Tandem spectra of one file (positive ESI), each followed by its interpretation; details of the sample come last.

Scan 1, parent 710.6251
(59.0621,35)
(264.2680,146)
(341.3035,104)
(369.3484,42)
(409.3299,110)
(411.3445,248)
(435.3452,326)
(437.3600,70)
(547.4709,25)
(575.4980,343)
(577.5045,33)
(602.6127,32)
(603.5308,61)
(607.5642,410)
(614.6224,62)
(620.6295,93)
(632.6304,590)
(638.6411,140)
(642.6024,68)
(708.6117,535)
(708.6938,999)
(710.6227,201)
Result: Ion formula probably C43H84NO6+. A better scan would help confirm this. tR 535 s.

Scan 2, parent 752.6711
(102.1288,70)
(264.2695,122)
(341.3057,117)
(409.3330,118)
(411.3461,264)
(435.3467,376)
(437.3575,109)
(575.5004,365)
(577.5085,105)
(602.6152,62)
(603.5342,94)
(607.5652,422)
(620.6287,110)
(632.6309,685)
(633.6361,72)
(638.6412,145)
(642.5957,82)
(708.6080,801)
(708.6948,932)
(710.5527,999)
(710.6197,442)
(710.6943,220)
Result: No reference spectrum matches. No formula scored well. Neutral losses: C5H8O4 to 620.6287. By mass alone: 102.1288 C6H16N+. tR 535 s.

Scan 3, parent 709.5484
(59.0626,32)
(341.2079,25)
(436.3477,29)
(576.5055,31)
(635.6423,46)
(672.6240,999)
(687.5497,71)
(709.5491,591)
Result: Ion formula probably C47H74NaO3+. This ion alone may not settle the call. Some main peaks are unassigned, so the spectrum may be mixed. tR 537 s.

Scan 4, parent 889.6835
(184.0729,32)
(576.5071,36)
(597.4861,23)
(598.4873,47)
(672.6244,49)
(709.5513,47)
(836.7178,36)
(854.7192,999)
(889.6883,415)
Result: Composition C55H94NaO7+; not identified further. This ion alone may not settle the call. Some main peaks are unassigned, so the spectrum may be mixed. tR 538 s.

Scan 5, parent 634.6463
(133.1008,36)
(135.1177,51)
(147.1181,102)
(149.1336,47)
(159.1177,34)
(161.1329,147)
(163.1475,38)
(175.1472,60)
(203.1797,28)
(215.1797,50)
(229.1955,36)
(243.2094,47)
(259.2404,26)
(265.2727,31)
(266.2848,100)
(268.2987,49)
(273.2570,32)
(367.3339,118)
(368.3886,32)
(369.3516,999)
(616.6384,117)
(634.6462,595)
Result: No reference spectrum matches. Tentative formulas, best first: C42H84NO2+ (67% of fragment height). If C42H84NO2+: main product ions: 616.6384 C42H82NO+, 268.2987 C18H38N+, 266.2848 C18H36N+, 243.2094 C18H27+, 215.1797 C16H23+, 175.1472 C13H19+, 161.1329 C12H17+, 149.1336 C11H17+, 135.1177 C10H15+. Neutral losses: H2O to 616.6384. tR 539 s.

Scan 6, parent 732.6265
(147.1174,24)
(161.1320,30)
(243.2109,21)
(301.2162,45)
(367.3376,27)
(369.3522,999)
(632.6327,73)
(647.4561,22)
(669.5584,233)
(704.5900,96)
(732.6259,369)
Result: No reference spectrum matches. Tentative formulas, best first: C42H87NO6P+ (89% of fragment height). tR 540 s.

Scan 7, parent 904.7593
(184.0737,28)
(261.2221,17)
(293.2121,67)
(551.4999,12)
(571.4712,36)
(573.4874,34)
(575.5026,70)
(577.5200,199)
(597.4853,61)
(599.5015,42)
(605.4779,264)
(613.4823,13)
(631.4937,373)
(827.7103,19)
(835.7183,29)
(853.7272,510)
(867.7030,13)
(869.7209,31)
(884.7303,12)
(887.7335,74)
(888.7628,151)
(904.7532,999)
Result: Composition C55H102NO8+; not identified further. Class: Glycerolipids. tR 541 s.
Peak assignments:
- 293.2121: C18H29O3+
- 571.4712: C37H63O4+
- 573.4874: C37H65O4+
- 575.5026: C37H67O4+
- 577.5200: C37H69O4+
- 599.5015: C39H67O4+
- 605.4779: C37H65O6+
- 631.4937: C39H67O6+
- 869.7209: C55H97O7+ (H2O + NH3 lost)
- 887.7335: C55H99O8+ (NH3 lost)
- 904.7532: C55H102NO8+ (precursor)

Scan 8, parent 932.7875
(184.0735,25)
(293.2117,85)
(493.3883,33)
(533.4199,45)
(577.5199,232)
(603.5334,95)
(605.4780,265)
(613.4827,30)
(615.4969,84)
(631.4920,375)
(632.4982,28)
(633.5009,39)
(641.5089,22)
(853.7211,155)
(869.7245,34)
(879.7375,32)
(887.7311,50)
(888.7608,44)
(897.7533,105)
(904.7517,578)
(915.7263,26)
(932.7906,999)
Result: Composition C57H106NO8+; not identified further. A better scan would help confirm this. tR 541 s.
Peak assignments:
- 293.2117: C18H29O3+
- 493.3883: C30H53O5+
- 533.4199: C33H57O5+
- 577.5199: C37H69O4+
- 603.5334: C39H71O4+
- 605.4780: C37H65O6+
- 615.4969: C39H67O5+
- 631.4920: C39H67O6+
- 853.7211: C54H95NO6+•
- 869.7245: C55H97O7+ (C2H9NO lost)
- 879.7375: C57H99O6+ (2 H2O + NH3 lost)
- 887.7311: C55H99O8+ (C2H7N lost)
- 888.7608: C55H102NO7+ (C2H4O lost)
- 897.7533: C57H101O7+ (H2O + NH3 lost)
- 932.7906: C57H106NO8+ (precursor)

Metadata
Species: Homo sapiens
Study design: Human plasma lipidomics after dietary interventions: a saturated versus monounsaturated fat diet for 4 weeks, or overfeeding for 2 weeks. Runs are mostly individual plasma samples plus reference pooled samples.
Material: plasma
Title: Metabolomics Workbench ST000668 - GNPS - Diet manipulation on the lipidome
